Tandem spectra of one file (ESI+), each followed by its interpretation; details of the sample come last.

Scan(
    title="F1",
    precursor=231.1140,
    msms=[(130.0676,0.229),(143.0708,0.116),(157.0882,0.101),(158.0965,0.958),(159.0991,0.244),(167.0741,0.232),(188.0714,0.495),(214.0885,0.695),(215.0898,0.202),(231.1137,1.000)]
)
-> Composition C13H15N2O2+; not identified further. A better scan would help confirm this. It comes off at 104 s.

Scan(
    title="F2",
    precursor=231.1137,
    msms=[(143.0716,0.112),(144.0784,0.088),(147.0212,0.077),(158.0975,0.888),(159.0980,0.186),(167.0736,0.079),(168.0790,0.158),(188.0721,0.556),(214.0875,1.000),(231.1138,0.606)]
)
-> Composition C13H15N2O2+; not identified further. A better scan would help confirm this. It comes off at 105 s.

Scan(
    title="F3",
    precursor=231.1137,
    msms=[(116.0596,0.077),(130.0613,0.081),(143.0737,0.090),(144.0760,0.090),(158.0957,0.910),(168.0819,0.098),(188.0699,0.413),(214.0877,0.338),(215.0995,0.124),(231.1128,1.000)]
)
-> Likely Tetrahydroharman-3-carboxylic acid, CC1NC(C(=O)O)Cc2c1[nH]c1ccccc21 (C13H14N2O2, [M+H]+). Likely class: Harmala alkaloids. A better scan would help confirm this. It comes off at 106 s.
Chance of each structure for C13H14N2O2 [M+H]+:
Tetrahydroharman-3-carboxylic acid, CC1NC(C(=O)O)Cc2c1[nH]c1ccccc21 (77%)
none of these (23%)
Fragment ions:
231.1128 = precursor
188.0699 = C11H10NO2+ (C2H5N lost)
158.0957 = C11H12N+ (C2H3NO2 lost)

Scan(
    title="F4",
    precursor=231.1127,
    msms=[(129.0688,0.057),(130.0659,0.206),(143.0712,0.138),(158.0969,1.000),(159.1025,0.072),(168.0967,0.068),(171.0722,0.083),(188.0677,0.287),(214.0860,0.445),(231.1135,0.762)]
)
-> Tentatively Tetrahydroharman-3-carboxylic acid, CC1NC(C(=O)O)Cc2c1[nH]c1ccccc21 (C13H14N2O2, [M+H]+). A better scan would help confirm this. It comes off at 106 s.
Chance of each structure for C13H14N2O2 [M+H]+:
Tetrahydroharman-3-carboxylic acid, CC1NC(C(=O)O)Cc2c1[nH]c1ccccc21 (70%)
none of these (30%)
Fragment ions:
231.1135 = precursor
214.0860 = C13H12NO2+ (NH3 lost)
158.0969 = C11H12N+ (C2H3NO2 lost)
130.0659 = C9H8N+ (C4H7NO2 lost)
129.0688 = C10H9+ (C3H6N2O2 lost)

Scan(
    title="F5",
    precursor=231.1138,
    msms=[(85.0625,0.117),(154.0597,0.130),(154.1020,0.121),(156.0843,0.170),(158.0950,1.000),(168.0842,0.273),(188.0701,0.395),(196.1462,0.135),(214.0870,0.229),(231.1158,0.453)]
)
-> C13H15N2O2+; most likely C13H14N2O2 as [M+H]+. No structure assigned. It comes off at 107 s.

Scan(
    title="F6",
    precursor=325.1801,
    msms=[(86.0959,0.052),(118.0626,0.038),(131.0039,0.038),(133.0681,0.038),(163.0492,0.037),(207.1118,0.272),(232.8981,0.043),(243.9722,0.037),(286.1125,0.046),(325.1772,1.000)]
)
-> Fragments with one fitting formula: 86.0959 C5H12N+. Possible markers: 86.0959 (leucine or isoleucine immonium). It comes off at 116 s.

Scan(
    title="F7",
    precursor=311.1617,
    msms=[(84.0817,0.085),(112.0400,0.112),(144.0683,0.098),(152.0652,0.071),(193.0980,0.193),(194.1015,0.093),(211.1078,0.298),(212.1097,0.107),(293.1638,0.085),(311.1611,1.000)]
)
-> Fragments with one fitting formula: 112.0400 C5H6NO2+, 84.0817 C5H10N+. Possible markers: 84.0817 (lysine or pipecolate immonium). It comes off at 137 s.

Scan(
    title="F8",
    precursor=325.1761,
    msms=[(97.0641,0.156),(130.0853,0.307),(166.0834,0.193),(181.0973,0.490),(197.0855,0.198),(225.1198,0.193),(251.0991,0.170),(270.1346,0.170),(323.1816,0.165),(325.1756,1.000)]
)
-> Best ion formula, uncertain: C16H25N2O5+. A better scan would help confirm this. It comes off at 142 s.
